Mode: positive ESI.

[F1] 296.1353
[164.0932, 100] <C7H10N5+ (C5H8O4 lost)>, [283.0328, 27], [267.0013, 6], [283.9955, 5], [52.9513, 5], [205.2419, 5],
[130.1715, 5], [209.2527, 5]
-> Tentatively N6,N6-Dimethyladenosine, CN(C)c1ncnc2c1ncn2C1OC(CO)C(O)C1O (C12H17N5O4, [M+H]+). Class: Purine nucleosides. Elutes at 229 s.
Structure candidates for C12H17N5O4 [M+H]+, most likely first: N6,N6-Dimethyladenosine, CN(C)c1ncnc2c1ncn2C1OC(CO)C(O)C1O: 53%; not listed: 47%

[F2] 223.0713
[135.0554, 100] <C7H7N2O+ (C3H4O3 lost)>, [177.0671, 64] <C9H9N2O2+ (CH2O2 lost)>, [209.0130, 20], [160.0402, 19] <C9H6NO2+ (CH5NO2 lost)>, [181.0627, 15], [162.0560, 13] <C9H8NO2+ (CH3NO2 lost)>,
[165.0886, 12], [115.9080, 10], [68.9137, 10], [163.0513, 9] <C8H7N2O2+ (C2H4O2 lost)>
-> C10H11N2O4+; most likely C10H10N2O4 as [M+H]+. No structure assigned. Elutes at 251 s.

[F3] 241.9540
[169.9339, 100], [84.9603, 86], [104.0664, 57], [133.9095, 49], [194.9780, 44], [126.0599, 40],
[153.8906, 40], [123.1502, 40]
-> Reads as inorganic or metal-containing ion. Elutes at 326 s.

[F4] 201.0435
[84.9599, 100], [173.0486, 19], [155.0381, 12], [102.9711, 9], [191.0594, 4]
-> Reads as inorganic or metal-containing ion. Elutes at 326 s.

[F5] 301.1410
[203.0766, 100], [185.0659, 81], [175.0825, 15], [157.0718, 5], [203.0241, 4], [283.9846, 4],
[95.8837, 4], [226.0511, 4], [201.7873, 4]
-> Ion formula C16H22NaO4+; adduct and structure open. This ion alone may not settle the call. Much of the strong signal is not assigned to this ion. Elutes at 325 s.

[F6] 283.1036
[151.0616, 100] <C6H7N4O+ (C5H8O4 lost)>, [134.0975, 20] <C9H12N+ (C2H3N3O5 lost)>, [102.8650, 4], [268.9789, 4], [114.9621, 4], [74.9401, 3],
[161.0078, 3], [212.8454, 3]
-> Ion formula probably C11H15N4O5+. Elutes at 274 s.
Structure candidates for C11H14N4O5 [M+H]+, most likely first: 1-Methylinosine, Cn1cnc2c(ncn2C2OC(CO)C(O)C2O)c1=O: 20%; COC1OC(n2ccc3c(=O)[nH]c(N)nc32)C(O)C1O: 4%; not listed: 76%

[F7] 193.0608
[81.0341, 100] <C5H5O+ (C4H4N2O2 lost)>, [135.0445, 79] <C8H7O2+ (CH2N2O lost)>, [128.0483, 52], [107.0498, 47] <C7H7O+ (C2H2N2O2 lost)>, [111.9064, 43], [111.0335, 42]
-> C9H9N2O3+; most likely C9H8N2O3 as [M+H]+. No structure assigned. Elutes at 219 s.

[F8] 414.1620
[150.0775, 100] <C6H8N5+>, [282.1209, 6] <C11H16N5O4+ (C5H8O4 lost)>, [176.0583, 6], [128.0356, 5], [385.2243, 5], [292.7012, 5],
[289.9786, 5]
-> Ion formula probably C16H24N5O8+. Elutes at 301 s.
Structure candidates for C16H23N5O8 [M+H]+, most likely first: CNc1ncnc2c1ncn2C1OC(COC2OC(CO)C(O)C2O)C(O)C1O: 20%; not listed: 80%

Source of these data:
Instrument: Thermo Fusion
Run details: run type: standard; material: metabolite standards
Project: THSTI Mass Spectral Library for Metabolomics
